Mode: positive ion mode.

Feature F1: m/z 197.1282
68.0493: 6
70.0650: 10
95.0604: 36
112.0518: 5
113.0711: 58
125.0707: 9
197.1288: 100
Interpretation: Likely formula C10H16N2O2 ([M+H]+, ion C10H17N2O2+). Estimated probability 0.79. RT 155 s.
Peak assignments: 197.1288 = precursor | 125.0707 = C6H9N2O+ | 113.0711 = C5H9N2O+ | 95.0604 = C5H7N2+ | 70.0650 = C4H8N+ | 68.0493 = C4H6N+

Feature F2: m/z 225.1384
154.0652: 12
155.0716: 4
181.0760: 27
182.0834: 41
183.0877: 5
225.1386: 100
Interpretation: [M+H]+ of C15H16N2; a weak lead is 1-butyl-9H-pyrido[3,4-b]indole, CCCCc1nccc2c1[nH]c1ccccc12 or something close to it. Estimated probability 0.51. RT 587 s.
Structure candidates for C15H16N2 [M+H]+, most likely first: 1-(2-methylpropyl)-9H-pyrido[3,4-b]indole, CC(C)Cc1nccc2c1[nH]c1ccccc12, p=0.30 | 1-butyl-9H-pyrido[3,4-b]indole, CCCCc1nccc2c1[nH]c1ccccc12, p=0.16 | Marinoquinoline B, CC(C)Cc1nc2ccccc2c2cc[nH]c12, p=0.04 | something else, p=0.50
Peak assignments: 225.1386 = precursor | 182.0834 = C12H10N2+• | 181.0760 = C12H9N2+ | 154.0652 = C11H8N+

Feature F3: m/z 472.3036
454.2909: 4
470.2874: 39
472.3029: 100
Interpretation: Likely formula C26H43NO5 ([M+Na]+, ion C26H43NNaO5+). RT 798 s.

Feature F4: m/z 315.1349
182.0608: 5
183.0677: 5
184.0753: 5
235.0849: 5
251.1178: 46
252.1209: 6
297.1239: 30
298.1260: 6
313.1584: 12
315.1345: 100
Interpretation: Likely formula C17H18N2O4 ([M+H]+, ion C17H19N2O4+). Estimated probability 0.84. RT 461 s.
Peak assignments: 315.1345 = precursor | 297.1239 = C17H17N2O3+ | 251.1178 = C16H15N2O+ | 235.0849 = C12H13NO4+• | 184.0753 = C12H10NO+ | 183.0677 = C12H9NO+• | 182.0608 = C12H8NO+

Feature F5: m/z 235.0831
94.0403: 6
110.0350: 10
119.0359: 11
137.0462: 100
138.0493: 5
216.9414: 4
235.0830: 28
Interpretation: Likely formula C10H10N4O3 ([M+H]+, ion C10H11N4O3+). Estimated probability 0.79. RT 181 s.
Structure candidates, most likely first: 5-(6-oxo-1H-purin-9-yl)oxolane-2-carbaldehyde, O=CC1CCC(n2cnc3c(=O)[nH]cnc32)O1 as [M+H]+, p=0.17 | Deoxyinosine, O=c1[nH]cnc2c1ncn2C1CC(O)C(CO)O1 as [M+H-H2O]+, p=0.07 | something else, p=0.76
Peak assignments: 235.0830 = precursor | 137.0462 = C5H5N4O+ | 119.0359 = C5H3N4+ | 110.0350 = C4H4N3O+ | 94.0403 = C4H4N3+

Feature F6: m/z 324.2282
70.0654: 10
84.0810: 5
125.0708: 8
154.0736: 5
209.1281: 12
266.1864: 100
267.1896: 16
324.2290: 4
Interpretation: Best ion formula, uncertain: C17H30N3O3+. Estimated probability 0.75. RT 381 s.
Peak assignments: 324.2290 = precursor | 266.1864 = C14H24N3O2+ | 209.1281 = C11H17N2O2+ | 125.0708 = C6H9N2O+ | 84.0810 = C5H10N+ | 70.0654 = C4H8N+

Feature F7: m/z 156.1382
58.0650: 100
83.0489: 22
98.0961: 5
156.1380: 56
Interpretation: Likely Triacetonamine, CC1(C)CC(=O)CC(C)(C)N1 or a close isomer (C9H17NO, [M+H]+). Estimated probability 0.73. RT 85 s.
Structure candidates for C9H17NO [M+H]+, most likely first: Triacetonamine, CC1(C)CC(=O)CC(C)(C)N1, p=0.46 | something else, p=0.54
Peak assignments: 156.1380 = precursor | 98.0961 = C6H12N+ | 83.0489 = C5H7O+ | 58.0650 = C3H8N+

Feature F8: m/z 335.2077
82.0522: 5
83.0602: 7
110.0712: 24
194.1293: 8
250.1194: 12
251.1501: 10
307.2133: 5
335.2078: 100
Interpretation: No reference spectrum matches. Tentative formulas, best first: C17H27N4O3+ (100% of fragment height). If right, neutral C17H26N4O3, [M+H]+. Under C17H27N4O3+: main product ions: 307.2133 C16H27N4O2+, 251.1501 C12H19N4O2+, 250.1194 C12H16N3O3+, 194.1293 C10H16N3O+, 110.0712 C5H8N3+, 83.0602 C4H7N2+. Precursor loses CO to 307.2133. RT 396 s.

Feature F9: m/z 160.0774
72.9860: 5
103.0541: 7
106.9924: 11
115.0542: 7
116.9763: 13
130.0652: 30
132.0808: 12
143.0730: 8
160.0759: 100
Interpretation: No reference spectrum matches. No formula scored well. Low-mass fragments fit 132.0808 C9H10N+, 130.0652 C9H8N+, 115.0542 C9H7+, 103.0541 C8H7+. Commonly read as 130.0652 (indole methylene), though other structures fit. RT 247 s.

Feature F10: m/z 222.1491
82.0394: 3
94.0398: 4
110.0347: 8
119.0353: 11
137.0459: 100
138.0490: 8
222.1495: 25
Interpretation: Ion formula C13H20NO2+; adduct and structure open. Another ion of the same compound would help confirm this. RT 385 s.

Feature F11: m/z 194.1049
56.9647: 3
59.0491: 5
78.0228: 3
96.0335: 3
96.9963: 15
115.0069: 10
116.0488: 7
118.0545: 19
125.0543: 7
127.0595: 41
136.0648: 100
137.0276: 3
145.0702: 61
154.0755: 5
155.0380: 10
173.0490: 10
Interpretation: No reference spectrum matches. No formula scored well. Low-mass fragments fit 59.0491 C3H7O+. RT 304 s.

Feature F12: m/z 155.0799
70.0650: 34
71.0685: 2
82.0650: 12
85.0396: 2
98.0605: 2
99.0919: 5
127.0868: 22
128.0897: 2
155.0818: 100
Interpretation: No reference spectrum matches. No formula scored well. Low-mass fragments fit 99.0919 C5H11N2+, 85.0396 C3H5N2O+, 82.0650 C5H8N+, 70.0650 C4H8N+. Commonly read as 70.0650 (proline immonium), though other structures fit. RT 165 s.

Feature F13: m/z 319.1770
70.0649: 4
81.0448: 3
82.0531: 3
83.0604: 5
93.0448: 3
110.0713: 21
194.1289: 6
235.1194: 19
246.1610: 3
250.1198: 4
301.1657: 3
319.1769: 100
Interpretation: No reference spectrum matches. Tentative formulas, best first: C16H23N4O3+ (100% of fragment height). If right, neutral C16H22N4O3, [M+H]+. Under C16H23N4O3+: fragment formulas: 301.1657 C16H21N4O2+, 250.1198 C12H16N3O3+, 246.1610 C14H20N3O+, 235.1194 C11H15N4O2+, 194.1289 C10H16N3O+, 110.0713 C5H8N3+, 93.0448 C5H5N2+, 83.0604 C4H7N2+, 81.0448 C4H5N2+, 70.0649 C4H8N+. Precursor loses H2O to 301.1657. RT 339 s.

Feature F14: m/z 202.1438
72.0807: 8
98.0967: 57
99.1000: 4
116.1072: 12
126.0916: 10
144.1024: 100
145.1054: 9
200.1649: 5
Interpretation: [M+H]+ of C10H19NO3, probably CC(=O)CC(C)NC(C(=O)O)C(C)C. Likely class: Carboxylic acids and derivatives. Estimated probability 0.72. RT 135 s.
Structure candidates for C10H19NO3 [M+H]+, most likely first: CC(=O)CC(C)NC(C(=O)O)C(C)C, p=0.72 | something else, p=0.28
Peak assignments: 144.1024 = C7H14NO2+ from *C(C)NC(C(=O)O)C(C)C | 126.0916 = C7H12NO+ | 116.1072 = C6H14NO+ | 98.0967 = C6H12N+ | 72.0807 = C4H10N+ valine immonium

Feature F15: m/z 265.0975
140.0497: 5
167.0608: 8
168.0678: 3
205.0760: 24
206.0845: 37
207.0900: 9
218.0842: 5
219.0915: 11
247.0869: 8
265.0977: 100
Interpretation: [M+H]+ of C16H12N2O2, probably Perlolyrine, OCc1ccc(-c2nccc3c2[nH]c2ccccc23)o1. Estimated probability 0.77. RT 545 s.
Structure candidates for C16H12N2O2 [M+H]+, most likely first: Perlolyrine, OCc1ccc(-c2nccc3c2[nH]c2ccccc23)o1, p=0.77 | [2-(9H-pyrido[3,4-b]indol-1-yl)furan-3-yl]methanol, OCc1ccoc1-c1nccc2c1[nH]c1ccccc12, p=0.03 | something else, p=0.20
Peak assignments: 265.0977 = precursor | 247.0869 = C16H11N2O+ | 219.0915 = C15H11N2+ | 218.0842 = C15H10N2+• | 206.0845 = C14H10N2+• | 205.0760 = C14H9N2+ | 167.0608 = C11H7N2+ from *c1nccc2c1[nH]c1ccccc12 | 140.0497 = C10H6N+

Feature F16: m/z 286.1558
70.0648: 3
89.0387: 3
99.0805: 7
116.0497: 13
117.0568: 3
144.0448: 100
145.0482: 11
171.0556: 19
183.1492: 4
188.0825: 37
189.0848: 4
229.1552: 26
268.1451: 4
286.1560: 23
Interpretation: Best ion formula, uncertain: C16H20N3O2+. Estimated probability 0.70. RT 443 s.
Peak assignments: 286.1560 = precursor | 268.1451 = C16H18N3O+ | 188.0825 = C10H10N3O+ | 171.0556 = C10H7N2O+ | 144.0448 = C9H6NO+ | 116.0497 = C8H6N+ | 99.0805 = C6H11O+

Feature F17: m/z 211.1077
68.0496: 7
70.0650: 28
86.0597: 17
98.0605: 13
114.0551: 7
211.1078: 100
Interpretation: [M+H]+ of C10H14N2O3; a weak lead is Cyclic-Pro-hyp, O=C1C2CC(O)CN2C(=O)C2CCCN12 or something close to it. Likely class: Carboxylic acids and derivatives. Estimated probability 0.60. RT 263 s.
Structure candidates for C10H14N2O3 [M+H]+, most likely first: Cyclic-Pro-hyp, O=C1C2CC(O)CN2C(=O)C2CCCN12, p=0.60 | something else, p=0.40
Peak assignments: 211.1078 = precursor | 114.0551 = C5H8NO2+ | 98.0605 = C5H8NO+ | 86.0597 = C4H8NO+ | 70.0650 = C4H8N+ | 68.0496 = C4H6N+

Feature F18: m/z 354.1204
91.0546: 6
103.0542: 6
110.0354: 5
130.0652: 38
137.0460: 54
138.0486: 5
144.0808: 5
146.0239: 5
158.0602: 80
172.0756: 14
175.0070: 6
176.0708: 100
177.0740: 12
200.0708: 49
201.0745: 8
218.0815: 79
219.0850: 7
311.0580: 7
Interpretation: Best ion formula, uncertain: C17H16N5O4+. Estimated probability 0.56. RT 515 s.
Structure candidates for C17H15N5O4 [M+H]+, most likely first: COC(=O)c1c(C)c(C(=O)On2nnc3cccnc32)c2n1C1CC1C2, p=0.10 | something else, p=0.90
Peak assignments: 218.0815 = C12H12NO3+ | 200.0708 = C12H10NO2+ | 176.0708 = C10H10NO2+ | 172.0756 = C11H10NO+ | 158.0602 = C10H8NO+ | 144.0808 = C10H10N+ | 137.0460 = C5H5N4O+ | 130.0652 = C9H8N+ | 110.0354 = C4H4N3O+ | 103.0542 = C8H7+ | 91.0546 = C7H7+

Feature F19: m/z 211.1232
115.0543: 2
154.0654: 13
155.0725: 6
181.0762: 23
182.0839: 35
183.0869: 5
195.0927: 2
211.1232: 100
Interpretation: [M+H]+ of C14H14N2; best candidate, uncertain: 1-propyl-9H-pyrido[3,4-b]indole, CCCc1nccc2c1[nH]c1ccccc12. Estimated probability 0.67. RT 553 s.
Structure candidates for C14H14N2 [M+H]+, most likely first: 1-propyl-9H-pyrido[3,4-b]indole, CCCc1nccc2c1[nH]c1ccccc12, p=0.67 | something else, p=0.33
Peak assignments: 211.1232 = precursor | 195.0927 = C13H11N2+ | 182.0839 = C12H10N2+• | 181.0762 = C12H9N2+ | 155.0725 = C11H9N+• | 154.0654 = C11H8N+ | 115.0543 = C9H7+

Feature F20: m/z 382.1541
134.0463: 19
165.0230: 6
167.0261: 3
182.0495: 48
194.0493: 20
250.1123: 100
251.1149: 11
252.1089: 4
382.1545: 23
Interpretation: [M+H]+ of C16H23N5O4S, probably CSc1nc(NCC=C(C)C)c2ncn(C3OC(CO)C(O)C3O)c2n1. Likely class: Purine nucleosides. Estimated probability 0.77. RT 685 s.
Structure candidates for C16H23N5O4S [M+H]+, most likely first: CSc1nc(NCC=C(C)C)c2ncn(C3OC(CO)C(O)C3O)c2n1, p=0.77 | something else, p=0.23
Peak assignments: 382.1545 = precursor | 252.1089 = C10H14N5O3+ | 250.1123 = C11H16N5S+ from *n1cnc2c(NCC=C(C)C)nc(SC)nc21 | 182.0495 = C6H8N5S+ | 165.0230 = C6H5N4S+ | 134.0463 = C5H4N5+

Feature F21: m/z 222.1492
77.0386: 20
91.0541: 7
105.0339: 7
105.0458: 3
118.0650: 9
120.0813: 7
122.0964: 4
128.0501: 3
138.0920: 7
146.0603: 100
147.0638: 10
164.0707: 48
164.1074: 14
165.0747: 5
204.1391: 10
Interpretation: Best ion formula, uncertain: C13H20NO2+. Some main peaks are unassigned, so the spectrum may be mixed. RT 642 s.

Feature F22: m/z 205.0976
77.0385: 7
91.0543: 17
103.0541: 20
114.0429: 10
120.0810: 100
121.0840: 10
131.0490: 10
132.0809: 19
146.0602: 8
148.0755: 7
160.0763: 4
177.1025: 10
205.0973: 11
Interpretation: [M+H]+ of C11H12N2O2; a weak lead is O=C1CNC(=O)C(Cc2ccccc2)N1 or something close to it. Likely class: Carboxylic acids and derivatives. Estimated probability 0.57. RT 393 s.
Structure candidates for C11H12N2O2 [M+H]+, most likely first: O=C1CNC(=O)C(Cc2ccccc2)N1, p=0.57 | something else, p=0.43
Peak assignments: 205.0973 = precursor | 177.1025 = C10H13N2O+ | 148.0755 = C9H10NO+ | 146.0602 = C9H8NO+ | 132.0809 = C9H10N+ | 131.0490 = C9H7O+ | 120.0810 = C8H10N+ | 103.0541 = C8H7+ | 91.0543 = C7H7+ | 77.0385 = C6H5+

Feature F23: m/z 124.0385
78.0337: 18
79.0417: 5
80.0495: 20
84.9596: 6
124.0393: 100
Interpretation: [M+H]+ of C6H5NO2; best candidate, uncertain: nicotinic acid, O=C(O)c1cccnc1. Estimated probability 0.58. RT 97 s.
Structure candidates for C6H5NO2 [M+H]+, most likely first: nicotinic acid, O=C(O)c1cccnc1, p=0.58 | Isonicotinic acid, O=C(O)c1ccncc1, p=0.05 | C=C1N=CC=C1C(=O)O (in silico), p=0.03 | something else, p=0.34
Peak assignments: 124.0393 = precursor | 80.0495 = C5H6N+ | 79.0417 = C5H5N+• | 78.0337 = C5H4N+

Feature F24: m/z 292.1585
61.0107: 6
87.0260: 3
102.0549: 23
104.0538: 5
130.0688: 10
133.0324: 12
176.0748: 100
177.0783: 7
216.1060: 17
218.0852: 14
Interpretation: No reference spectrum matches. Tentative formulas, best first: C13H26NO4S+ (93% of fragment height). Low-mass fragments fit 102.0549 C4H8NO2+. RT 412 s.

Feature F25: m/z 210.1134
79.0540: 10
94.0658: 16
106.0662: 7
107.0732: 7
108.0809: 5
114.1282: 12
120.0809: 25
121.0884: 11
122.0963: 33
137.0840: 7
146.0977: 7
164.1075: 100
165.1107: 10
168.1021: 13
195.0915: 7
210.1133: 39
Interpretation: Best ion formula, uncertain: C11H16NO3+. Estimated probability 0.79. RT 538 s.
Peak assignments: 210.1133 = precursor | 168.1021 = C9H14NO2+ | 164.1075 = C10H14NO+ | 122.0963 = C8H12N+ | 121.0884 = C8H11N+• | 120.0809 = C8H10N+ | 108.0809 = C7H10N+ | 106.0662 = C7H8N+ | 94.0658 = C6H8N+ | 79.0540 = C6H7+

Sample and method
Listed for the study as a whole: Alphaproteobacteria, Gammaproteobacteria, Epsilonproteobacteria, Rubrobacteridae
MS platform: maXis
Study design: Sixty difficult-to-grow marine and terrestrial bacterial strains from four phyla were cultivated and their intracellular metabolomes profiled by LC-MS/MS. The aim was to compare metabolic potential across strains and phyla and pre-select promising producers of novel natural products. The design has one extract per strain and no treatment groups.
Method: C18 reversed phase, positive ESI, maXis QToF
Extract: acetone extract of biomass
Material: bacterial cells
Study: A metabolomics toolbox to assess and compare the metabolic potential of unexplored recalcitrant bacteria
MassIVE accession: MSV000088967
